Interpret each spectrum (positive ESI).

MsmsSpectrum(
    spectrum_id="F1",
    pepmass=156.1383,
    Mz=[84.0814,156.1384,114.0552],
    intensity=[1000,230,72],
    label=["C5H10N+ (loss of C4H8O)","C9H18NO+ (precursor)",""]
)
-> Ion C9H18NO+, likely [M+H]+ of C9H17NO; structure open. RT 1.4 min.

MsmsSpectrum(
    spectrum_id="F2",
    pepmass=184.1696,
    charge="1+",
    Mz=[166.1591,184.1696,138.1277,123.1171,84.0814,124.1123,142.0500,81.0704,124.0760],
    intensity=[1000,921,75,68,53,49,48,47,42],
    label=["C11H20N+ (loss of H2O)","C11H22NO+ (precursor)","C9H16N+ (loss of C2H6O)","C9H15+ (loss of C2H7NO)","C5H10N+","C8H14N+ (loss of C3H8O)","","C6H9+",""]
)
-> Ion C11H22NO+, likely [M+H]+ of C11H21NO; structure open. RT 1.8 min.

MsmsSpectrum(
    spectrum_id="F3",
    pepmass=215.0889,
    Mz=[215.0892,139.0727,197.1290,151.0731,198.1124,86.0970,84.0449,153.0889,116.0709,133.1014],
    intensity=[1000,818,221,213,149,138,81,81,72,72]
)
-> Neutral losses: CH2O2 + H2O to 151.0731. RT 1.9 min.

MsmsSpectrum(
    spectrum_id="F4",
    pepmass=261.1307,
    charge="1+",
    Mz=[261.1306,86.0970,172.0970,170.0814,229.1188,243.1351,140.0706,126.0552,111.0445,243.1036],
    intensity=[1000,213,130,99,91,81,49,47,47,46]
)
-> Fragments with one fitting formula: 140.0706 C7H10NO2+, 126.0552 C6H8NO2+. RT 1.7 min.

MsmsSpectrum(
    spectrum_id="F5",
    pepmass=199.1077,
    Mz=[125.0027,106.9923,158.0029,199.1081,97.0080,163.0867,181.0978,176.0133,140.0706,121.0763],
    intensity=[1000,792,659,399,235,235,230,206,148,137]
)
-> Best ion formula, uncertain: C9H15N2O3+. RT 1.4 min.

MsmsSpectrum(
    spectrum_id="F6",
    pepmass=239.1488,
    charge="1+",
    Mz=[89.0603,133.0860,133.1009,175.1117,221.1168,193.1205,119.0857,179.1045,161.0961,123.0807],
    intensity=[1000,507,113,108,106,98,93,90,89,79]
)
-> No confident match or formula. RT 1.9 min.

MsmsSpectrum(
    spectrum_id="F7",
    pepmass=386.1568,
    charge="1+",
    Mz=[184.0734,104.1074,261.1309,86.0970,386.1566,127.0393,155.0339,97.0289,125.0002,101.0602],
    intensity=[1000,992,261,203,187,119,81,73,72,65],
    label=["C5H15NO4P+","C5H14NO+","","C5H12N+","C14H29NO9P+ (precursor)","C6H7O3+","C7H7O4+","C5H5O2+","C2H6O4P+","C5H9O2+"]
)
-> Tentatively the lipid LPC 6:1;O2 (C14H28NO9P, [M+H]+). RT 2.0 min.

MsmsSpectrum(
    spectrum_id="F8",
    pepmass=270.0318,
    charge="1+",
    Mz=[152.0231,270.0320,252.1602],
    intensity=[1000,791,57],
    label=["C4H4FN3NaO+","C8H10FN3NaO3S+ (precursor)",""]
)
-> [M+Na]+ of C8H10FN3O3S, probably Emtricitabine, Nc1nc(=O)n(C2CSC(CO)O2)cc1F. RT 1.9 min.
Ranked candidates for C8H10FN3O3S [M+Na]+: 77% Emtricitabine, Nc1nc(=O)n(C2CSC(CO)O2)cc1F; 6% Nc1nc(=O)n(C2(CO)OCCS2)cc1F; 17% not listed

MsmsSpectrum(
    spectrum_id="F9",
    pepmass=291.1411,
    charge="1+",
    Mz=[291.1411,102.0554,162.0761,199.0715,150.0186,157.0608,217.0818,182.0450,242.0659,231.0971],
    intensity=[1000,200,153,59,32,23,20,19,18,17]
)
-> The ion is C11H24NaO7+. Another ion of the same compound would help confirm this. RT 2.0 min.

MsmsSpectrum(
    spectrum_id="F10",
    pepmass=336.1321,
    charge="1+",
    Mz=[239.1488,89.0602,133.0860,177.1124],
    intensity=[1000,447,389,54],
    label=["C10H23O6+ (loss of H3NO3S)","C4H9O2+","","C8H17O4+"]
)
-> [M+NH4]+ of C10H22O9S; best candidate, uncertain: O=S(=O)(O)OCCOCCOCCOCCOCCO. RT 1.8 min.
Ranked candidates for C10H22O9S [M+NH4]+: 69% O=S(=O)(O)OCCOCCOCCOCCOCCO; 31% not listed

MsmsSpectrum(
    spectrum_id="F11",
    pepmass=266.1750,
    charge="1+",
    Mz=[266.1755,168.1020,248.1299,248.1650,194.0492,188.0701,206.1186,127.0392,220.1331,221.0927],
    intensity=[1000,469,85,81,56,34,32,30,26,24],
    label=["C15H24NO3+ (precursor)","C9H14NO2+ (loss of C6H10O)","","C15H22NO2+ (loss of H2O)","","","C12H16NO2+ (loss of C3H8O)","C6H7O3+","C13H18NO2+ (loss of C2H6O)",""]
)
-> Ion C15H24NO3+, likely [M+H]+ of C15H23NO3; structure open. RT 2.0 min.

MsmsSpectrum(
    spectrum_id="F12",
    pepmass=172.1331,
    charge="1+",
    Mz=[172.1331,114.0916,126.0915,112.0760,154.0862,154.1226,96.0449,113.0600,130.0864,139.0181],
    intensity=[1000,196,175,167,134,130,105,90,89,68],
    label=["C9H18NO2+ (precursor)","C6H12NO+ (loss of C3H6O)","C7H12NO+ (loss of C2H6O)","C6H10NO+ (loss of C3H8O)","","C9H16NO+ (loss of H2O)","","C6H9O2+ (loss of C3H9N)","C6H12NO2+ (loss of C3H6)",""]
)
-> Ion C9H18NO2+, likely [M+H]+ of C9H17NO2; structure open. RT 1.4 min.

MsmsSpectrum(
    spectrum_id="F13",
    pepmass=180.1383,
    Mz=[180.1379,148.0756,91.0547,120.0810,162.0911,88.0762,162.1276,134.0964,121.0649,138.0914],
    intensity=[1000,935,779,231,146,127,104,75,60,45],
    label=["C11H18NO+ (precursor)","","C7H7+ (loss of C4H11NO)","C8H10N+ (loss of C3H8O)","","C4H10NO+ (loss of C7H8)","C11H16N+ (loss of H2O)","C9H12N+ (loss of C2H6O)","C8H9O+ (loss of C3H9N)","C8H12NO+ (loss of C3H6)"]
)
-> The ion is C11H18NO+. RT 1.9 min.

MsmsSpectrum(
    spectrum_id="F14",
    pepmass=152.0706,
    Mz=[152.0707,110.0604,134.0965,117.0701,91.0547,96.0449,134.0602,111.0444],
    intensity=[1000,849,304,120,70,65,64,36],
    label=["C8H10NO2+ (precursor)","C6H8NO+ (loss of C2H2O)","","","C7H7+ (loss of CH3NO2)","C5H6NO+ (loss of C3H4O)","C8H8NO+ (loss of H2O)","C6H7O2+ (loss of C2H3N)"]
)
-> [M+H]+ of C8H9NO2; best candidate, uncertain: Acetaminophen, CC(=O)Nc1ccc(O)cc1. RT 2.2 min.
Ranked candidates for C8H9NO2 [M+H]+: 69% Acetaminophen, CC(=O)Nc1ccc(O)cc1; 31% not listed

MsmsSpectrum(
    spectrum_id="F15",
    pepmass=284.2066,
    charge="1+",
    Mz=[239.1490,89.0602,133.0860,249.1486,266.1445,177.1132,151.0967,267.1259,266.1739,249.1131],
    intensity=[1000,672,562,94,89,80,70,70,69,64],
    label=["C10H23O6+ (loss of C2H7N)","C4H9O2+","","","","","C6H15O4+","","",""]
)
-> Ion C12H30NO6+, likely [M+NH4]+ of C12H26O6; structure open. Likely class: Organooxygen compounds. RT 1.8 min.
Ranked candidates for C12H26O6 [M+NH4]+: 41% 3,6,9,12,15-Pentaoxaheptadecan-1-ol, CCOCCOCCOCCOCCOCCO; 59% not listed

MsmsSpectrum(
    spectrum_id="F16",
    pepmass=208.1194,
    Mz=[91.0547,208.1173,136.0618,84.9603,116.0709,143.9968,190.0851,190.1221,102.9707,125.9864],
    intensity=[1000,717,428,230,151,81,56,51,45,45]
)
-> Fragments with one fitting formula: 136.0618 C5H6N5+, 116.0709 C5H10NO2+. Candidate ion formulas, none certain: C9H14N5O+ 0.42. RT 2.2 min.

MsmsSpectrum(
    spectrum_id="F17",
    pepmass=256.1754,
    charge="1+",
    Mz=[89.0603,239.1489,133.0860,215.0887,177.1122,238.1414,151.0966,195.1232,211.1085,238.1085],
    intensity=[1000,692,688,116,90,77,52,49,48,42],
    label=["C4H9O2+ (*CCOCCO)","C10H23O6+ (loss of NH3)","","","C8H17O4+ (*CCOCCOCCOCCO)","","C6H15O4+ (*OCCOCCOCCO)","C8H19O5+ (*OCCOCCOCCOCCO)","",""]
)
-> [M+NH4]+ of C10H22O6, probably pentaethylene glycol, OCCOCCOCCOCCOCCO. Likely class: Organooxygen compounds. RT 1.9 min.
Ranked candidates for C10H22O6 [M+NH4]+: 89% pentaethylene glycol, OCCOCCOCCOCCOCCO; 11% not listed

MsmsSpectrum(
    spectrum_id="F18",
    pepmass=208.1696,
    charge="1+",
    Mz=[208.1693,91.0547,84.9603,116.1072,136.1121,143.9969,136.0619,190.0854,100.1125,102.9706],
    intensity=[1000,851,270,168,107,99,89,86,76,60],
    label=["C13H22NO+ (precursor)","C7H7+","","C6H14NO+ (loss of C7H8)","C9H14N+ (loss of C4H8O)","","","","C6H14N+",""]
)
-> Best ion formula, uncertain: C13H22NO+. Likely class: Benzene and substituted derivatives. RT 2.3 min.

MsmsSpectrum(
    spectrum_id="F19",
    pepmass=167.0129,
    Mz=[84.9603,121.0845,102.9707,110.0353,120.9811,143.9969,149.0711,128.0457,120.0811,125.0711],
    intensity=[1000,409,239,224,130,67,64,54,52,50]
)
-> Reads as inorganic or metal-containing ion. This scan alone may not settle the call. RT 1.5 min.

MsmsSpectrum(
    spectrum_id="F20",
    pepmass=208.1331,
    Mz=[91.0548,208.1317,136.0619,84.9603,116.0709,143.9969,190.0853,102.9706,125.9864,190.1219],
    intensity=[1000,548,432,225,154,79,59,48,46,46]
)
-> Fragments with one fitting formula: 116.0709 C5H10NO2+, 91.0548 C7H7+. RT 2.2 min.

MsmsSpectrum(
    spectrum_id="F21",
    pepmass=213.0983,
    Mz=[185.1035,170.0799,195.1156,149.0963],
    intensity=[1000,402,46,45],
    label=["C7H13N4O2+ (loss of CO)","C6H10N4O2+•","",""]
)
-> Best ion formula, uncertain: C8H13N4O3+. RT 1.5 min.

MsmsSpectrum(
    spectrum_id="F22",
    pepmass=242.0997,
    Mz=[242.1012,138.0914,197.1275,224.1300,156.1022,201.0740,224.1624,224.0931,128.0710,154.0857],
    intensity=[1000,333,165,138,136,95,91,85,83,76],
    label=["C9H17NNaO5+ (precursor)","C8H12NO+","","","C8H14NO2+ (loss of CH3NaO3)","C7H14NaO5+ (loss of C2H3N)","","","C6H10NO2+","C8H12NO2+ (loss of CH5NaO3)"]
)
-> [M+Na]+ of C9H17NO5; best candidate, uncertain: pantothenic acid, CC(C)(CO)C(O)C(=O)NCCC(=O)O. Another ion of the same compound would help confirm this. RT 1.6 min.

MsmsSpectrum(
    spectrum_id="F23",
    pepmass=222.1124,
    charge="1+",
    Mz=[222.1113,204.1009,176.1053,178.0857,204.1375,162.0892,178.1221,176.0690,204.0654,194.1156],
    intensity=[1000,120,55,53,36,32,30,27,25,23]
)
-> Best ion formula, uncertain: C12H16NO3+. RT 1.6 min.

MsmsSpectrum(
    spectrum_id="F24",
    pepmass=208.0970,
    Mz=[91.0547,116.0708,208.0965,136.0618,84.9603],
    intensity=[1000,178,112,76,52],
    label=["C7H7+","C5H10NO2+ (loss of C6H4O)","C11H14NO3+ (precursor)","",""]
)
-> Ion C11H14NO3+, likely [M+H]+ of C11H13NO3; structure open. RT 2.0 min.
Ranked candidates for C11H13NO3 [M+H]+: 28% phenylacetylalanine, CC(NC(=O)Cc1ccccc1)C(=O)O; 72% not listed

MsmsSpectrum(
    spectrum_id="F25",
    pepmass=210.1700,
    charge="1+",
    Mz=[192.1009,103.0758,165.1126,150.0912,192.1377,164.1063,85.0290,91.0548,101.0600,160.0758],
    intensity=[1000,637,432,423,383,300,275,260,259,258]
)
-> The ion is C9H24NO4+. This scan alone may not settle the call. RT 2.0 min.

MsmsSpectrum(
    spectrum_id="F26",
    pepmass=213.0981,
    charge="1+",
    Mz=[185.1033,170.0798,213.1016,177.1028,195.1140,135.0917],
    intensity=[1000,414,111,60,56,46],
    label=["C7H13N4O2+ (loss of CO)","C6H10N4O2+•","","","",""]
)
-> [M+H]+ of C8H12N4O3; best candidate, uncertain: CN(C=O)c1c(N)n(C)c(=O)n(C)c1=O. Likely class: Diazines. RT 2.0 min.
Ranked candidates for C8H12N4O3 [M+H]+: 52% CN(C=O)c1c(N)n(C)c(=O)n(C)c1=O; 48% not listed

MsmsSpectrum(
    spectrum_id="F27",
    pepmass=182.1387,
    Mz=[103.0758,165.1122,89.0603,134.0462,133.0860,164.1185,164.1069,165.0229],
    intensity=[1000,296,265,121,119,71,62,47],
    label=["C5H11O2+ (*CCOCCOC)","C7H17O4+ (loss of NH3)","C4H9O2+ (loss of C3H11NO2)","","","","",""]
)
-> [M+NH4]+ of C7H16O4, probably Triethylene glycol monomethyl ether, COCCOCCOCCO. Likely class: Organooxygen compounds. RT 2.2 min.
Ranked candidates for C7H16O4 [M+NH4]+: 79% Triethylene glycol monomethyl ether, COCCOCCOCCO; 21% not listed

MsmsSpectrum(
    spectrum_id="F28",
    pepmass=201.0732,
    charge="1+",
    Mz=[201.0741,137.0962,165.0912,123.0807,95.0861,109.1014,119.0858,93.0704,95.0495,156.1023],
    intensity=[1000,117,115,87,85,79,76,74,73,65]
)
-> Unassigned. RT 2.1 min.

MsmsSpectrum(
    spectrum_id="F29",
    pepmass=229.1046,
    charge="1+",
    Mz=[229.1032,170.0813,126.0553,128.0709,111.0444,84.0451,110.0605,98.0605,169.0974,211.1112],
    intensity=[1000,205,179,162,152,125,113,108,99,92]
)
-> Fragments with one fitting formula: 170.0813 C8H12NO3+, 169.0974 C8H13N2O2+, 110.0605 C6H8NO+, 98.0605 C5H8NO+. RT 1.7 min.

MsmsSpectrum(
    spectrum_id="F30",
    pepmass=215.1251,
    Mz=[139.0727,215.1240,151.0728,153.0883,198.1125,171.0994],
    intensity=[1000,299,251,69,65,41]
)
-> [M+H]+ of C7H14N6O2; a weak lead is 2-N,4-N-bis(methoxymethyl)-1,3,5-triazine-2,4,6-triamine, COCNc1nc(N)nc(NCOC)n1 or something close to it. RT 1.7 min.
Ranked candidates for C7H14N6O2 [M+H]+: 30% 2-N,2-N-bis(methoxymethyl)-1,3,5-triazine-2,4,6-triamine, COCN(COC)c1nc(N)nc(N)n1; 30% 2-N,4-N-bis(methoxymethyl)-1,3,5-triazine-2,4,6-triamine, COCNc1nc(N)nc(NCOC)n1; 40% not listed

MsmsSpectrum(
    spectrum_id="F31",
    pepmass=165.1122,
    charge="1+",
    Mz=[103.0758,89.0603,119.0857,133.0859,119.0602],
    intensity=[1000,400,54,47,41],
    label=["C5H11O2+ (*CCOCCOC)","C4H9O2+ (loss of C3H8O2)","","",""]
)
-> [M+H]+ of C7H16O4, probably Triethylene glycol monomethyl ether, COCCOCCOCCO. RT 2.3 min.
Ranked candidates for C7H16O4 [M+H]+: 73% Triethylene glycol monomethyl ether, COCCOCCOCCO; 27% not listed

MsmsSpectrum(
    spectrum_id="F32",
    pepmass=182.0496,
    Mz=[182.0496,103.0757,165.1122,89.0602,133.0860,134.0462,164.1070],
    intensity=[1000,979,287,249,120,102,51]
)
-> Ion C6H8N5S+, likely [M+H]+ of C6H7N5S; structure open. Much of the strong signal is not assigned to this ion. RT 2.2 min.

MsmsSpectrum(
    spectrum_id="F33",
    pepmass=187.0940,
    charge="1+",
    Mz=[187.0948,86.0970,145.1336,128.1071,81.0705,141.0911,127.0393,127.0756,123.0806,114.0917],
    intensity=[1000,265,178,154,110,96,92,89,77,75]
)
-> Fragments with one fitting formula: 127.0393 C6H7O3+, 114.0917 C6H12NO+. RT 2.3 min.

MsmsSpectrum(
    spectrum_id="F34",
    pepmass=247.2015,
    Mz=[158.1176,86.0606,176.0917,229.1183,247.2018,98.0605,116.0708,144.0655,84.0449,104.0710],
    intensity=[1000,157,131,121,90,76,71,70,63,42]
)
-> Fragments with one fitting formula: 158.1176 C8H16NO2+, 116.0708 C5H10NO2+, 86.0606 C4H8NO+. Candidate ion formulas, none certain: C12H27N2O3+ 0.29. RT 1.8 min.

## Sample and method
Source given for the study: environmental samples
Mass spectrometer: Q Exactive
Study design: Coastal seawater samples from Algoa Bay, South Africa, collected in 2019, were extracted and profiled by untargeted LC-MS/MS to characterise dissolved organic matter. Runs include DOM samples, Green and Salty sample groups, blanks and pooled QCs.
Preparation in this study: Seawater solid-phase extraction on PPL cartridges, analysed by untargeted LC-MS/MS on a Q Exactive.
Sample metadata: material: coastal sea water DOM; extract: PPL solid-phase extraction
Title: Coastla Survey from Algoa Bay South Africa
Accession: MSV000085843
